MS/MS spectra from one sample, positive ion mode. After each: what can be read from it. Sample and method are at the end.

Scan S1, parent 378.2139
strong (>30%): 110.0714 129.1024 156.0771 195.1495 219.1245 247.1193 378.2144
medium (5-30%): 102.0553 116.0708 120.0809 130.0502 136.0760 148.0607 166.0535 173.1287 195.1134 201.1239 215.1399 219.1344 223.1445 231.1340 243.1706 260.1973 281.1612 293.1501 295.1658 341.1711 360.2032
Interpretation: Best ion formula, uncertain: C18H28N5O4+. (p = 0.72). Eluted at 0.7 min.
Assigned peaks: 102.0553 C4H8NO2+; 110.0714 C5H8N3+; 116.0708 C5H10NO2+; 130.0502 C5H8NO3+; 136.0760 C8H10NO+; 148.0607 C5H10NO4+; 156.0771 C6H10N3O2+; 166.0535 C11H6N2+•; 173.1287 C8H17N2O2+; 195.1134 C10H15N2O2+; 195.1495 C11H19N2O+; 201.1239 C9H17N2O3+; 215.1399 C10H19N2O3+; 219.1245 C11H15N4O+; 219.1344 C9H19N2O4+; 223.1445 C12H19N2O2+; 231.1340 C10H19N2O4+; 243.1706 C12H23N2O3+; 247.1193 C12H15N4O2+; 281.1612 C13H21N4O3+ (loss of C5H7NO); 293.1501 C15H21N2O4+ (loss of C3H7N3); 295.1658 C15H23N2O4+ (loss of C3H5N3); 360.2032 C18H26N5O3+ (loss of H2O); 378.2144 C18H28N5O4+ (precursor)

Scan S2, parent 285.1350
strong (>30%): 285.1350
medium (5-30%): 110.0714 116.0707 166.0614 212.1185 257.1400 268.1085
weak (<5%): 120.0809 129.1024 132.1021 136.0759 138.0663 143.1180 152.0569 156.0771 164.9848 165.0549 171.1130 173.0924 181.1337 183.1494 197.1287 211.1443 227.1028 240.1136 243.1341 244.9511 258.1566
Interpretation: [M+H]+ of C15H16N4O2; a weak lead is CYCLO(-HIS-PHE), O=C1NC(Cc2cnc[nH]2)C(=O)NC1Cc1ccccc1 or something close to it. (p = 0.62). Eluted at 0.8 min.
Candidates, with the chance of each: CYCLO(-HIS-PHE), O=C1NC(Cc2cnc[nH]2)C(=O)NC1Cc1ccccc1 as [M+H]+: 0.62; Phe-his, NC(Cc1ccccc1)C(=O)NC(Cc1cnc[nH]1)C(=O)O as [M+H-H2O]+: 0.07; not listed: 0.31
Assigned peaks: 110.0714 C5H8N3+; 116.0707 C5H10NO2+; 136.0759 C8H10NO+; 138.0663 C6H8N3O+; 156.0771 C6H10N3O2+; 166.0614 C7H8N3O2+; 212.1185 C13H14N3+ (loss of C2H3NO2); 240.1136 C14H14N3O+ (loss of CH3NO); 257.1400 C14H17N4O+ (loss of CO); 268.1085 C15H14N3O2+ (loss of NH3); 285.1350 C15H17N4O2+ (precursor)

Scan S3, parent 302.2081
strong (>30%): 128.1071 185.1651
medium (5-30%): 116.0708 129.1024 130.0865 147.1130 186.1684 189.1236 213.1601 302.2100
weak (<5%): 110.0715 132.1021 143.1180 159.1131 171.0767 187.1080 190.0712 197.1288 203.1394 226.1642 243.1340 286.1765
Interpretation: Ion C14H28N3O4+, likely [M+H]+ of C14H27N3O4; structure open. This scan alone may not settle the call. (p = 0.89). Eluted at 0.7 min.
Assigned peaks: 110.0715 C5H8N3+; 116.0708 C5H10NO2+; 128.1071 C7H14NO+; 130.0865 C6H12NO2+; 147.1130 C6H15N2O2+; 185.1651 C10H21N2O+; 189.1236 C8H17N2O3+; 203.1394 C9H19N2O3+ (loss of C5H9NO); 213.1601 C11H21N2O2+ (loss of C3H7NO2); 302.2100 C14H28N3O4+ (precursor)

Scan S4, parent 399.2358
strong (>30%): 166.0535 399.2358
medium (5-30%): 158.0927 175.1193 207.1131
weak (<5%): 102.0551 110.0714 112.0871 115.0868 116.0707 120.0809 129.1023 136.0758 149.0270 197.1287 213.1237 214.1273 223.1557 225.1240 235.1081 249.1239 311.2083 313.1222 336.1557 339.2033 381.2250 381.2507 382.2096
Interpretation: Ion C17H31N6O5+, likely [M+H]+ of C17H30N6O5; structure open. This scan alone may not settle the call. (p = 0.88). Eluted at 0.7 min.
Assigned peaks: 110.0714 C5H8N3+; 116.0707 C5H10NO2+; 158.0927 C6H12N3O2+; 166.0535 C11H6N2+•; 175.1193 C6H15N4O2+; 197.1287 C10H17N2O2+; 207.1131 C11H15N2O2+; 213.1237 C10H17N2O3+; 235.1081 C12H15N2O3+; 382.2096 C17H28N5O5+ (loss of NH3); 399.2358 C17H31N6O5+ (precursor)

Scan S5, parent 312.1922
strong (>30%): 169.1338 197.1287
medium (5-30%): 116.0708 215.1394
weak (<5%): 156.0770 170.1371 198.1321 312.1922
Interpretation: [M+H]+ of C15H25N3O4; a weak lead is Pro-Val-Pro, CC(C)C(NC(=O)C1CCCN1)C(=O)N1CCCC1C(=O)O or something close to it. (p = 0.52). Eluted at 0.7 min.
Candidates for C15H25N3O4 [M+H]+, with the chance of each: Pro-Val-Pro, CC(C)C(NC(=O)C1CCCN1)C(=O)N1CCCC1C(=O)O: 0.42; Val-pro-pro, CC(C)C(N)C(=O)N1CCCC1C(=O)N1CCCC1C(=O)O: 0.11; not listed: 0.47
Assigned peaks: 116.0708 C5H10NO2+; 169.1338 C9H17N2O+; 197.1287 C10H17N2O2+; 215.1394 C10H19N2O3+ (loss of C5H7NO); 312.1922 C15H26N3O4+ (precursor)

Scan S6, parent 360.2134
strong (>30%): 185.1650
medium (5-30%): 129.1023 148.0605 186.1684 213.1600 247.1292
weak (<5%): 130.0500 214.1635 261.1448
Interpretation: Ion C16H30N3O6+, likely [M+H]+ of C16H29N3O6; structure open. Likely class: Polypeptides. (p = 1.00). Eluted at 0.6 min.
Candidates for C16H29N3O6 [M+H]+, with the chance of each: Leu-Val-Glu, CC(C)CC(N)C(=O)NC(C(=O)NC(CCC(=O)O)C(=O)O)C(C)C: 0.07; Ile-Val-Glu, CCC(C)C(N)C(=O)NC(C(=O)NC(CCC(=O)O)C(=O)O)C(C)C: 0.05; not listed: 0.88
Assigned peaks: 148.0605 C5H10NO4+; 185.1650 C10H21N2O+; 213.1600 C11H21N2O2+; 247.1292 C10H19N2O5+; 261.1448 C11H21N2O5+ (loss of C5H9NO)

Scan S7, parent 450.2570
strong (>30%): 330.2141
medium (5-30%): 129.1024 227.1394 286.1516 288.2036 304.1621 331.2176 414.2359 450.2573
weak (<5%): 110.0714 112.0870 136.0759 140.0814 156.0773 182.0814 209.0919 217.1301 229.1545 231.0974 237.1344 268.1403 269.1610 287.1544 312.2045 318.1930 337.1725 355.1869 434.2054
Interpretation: Unassigned. Eluted at 0.8 min.

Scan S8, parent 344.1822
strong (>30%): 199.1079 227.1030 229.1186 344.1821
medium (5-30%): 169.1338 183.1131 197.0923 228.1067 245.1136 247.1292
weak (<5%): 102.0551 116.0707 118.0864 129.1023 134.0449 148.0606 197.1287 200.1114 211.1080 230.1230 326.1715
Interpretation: [M+H]+ of C15H25N3O6; a weak lead is Pro-Glu-Val, CC(C)C(NC(=O)C(CCC(=O)O)NC(=O)C1CCCN1)C(=O)O or something close to it. Likely class: Carboxylic acids and derivatives. (p = 0.63). Eluted at 0.6 min.
Candidates for C15H25N3O6 [M+H]+, with the chance of each: Pro-Glu-Val, CC(C)C(NC(=O)C(CCC(=O)O)NC(=O)C1CCCN1)C(=O)O: 0.63; not listed: 0.37
Assigned peaks: 169.1338 C9H17N2O+; 183.1131 C9H15N2O2+; 197.0923 C9H13N2O3+; 199.1079 C9H15N2O3+; 227.1030 C10H15N2O4+; 229.1186 C10H17N2O4+; 245.1136 C10H17N2O5+ (loss of C5H9NO); 247.1292 C10H19N2O5+ (loss of C5H7NO); 326.1715 C15H24N3O5+ (loss of H2O); 344.1821 C15H26N3O6+ (precursor)

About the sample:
Sample origin: Mycobacterium sp. OK887
Instrument: Q Exactive
Preparation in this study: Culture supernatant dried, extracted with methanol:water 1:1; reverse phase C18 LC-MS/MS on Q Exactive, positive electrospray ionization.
Sample metadata: method: C18 reverse phase, positive mode, Q Exactive; medium: R2A; extract: methanol-water (1:1); material: culture supernatant; strain: Mycobacterium sp. OK887
Dataset: Populus trees 153 microbial isolates
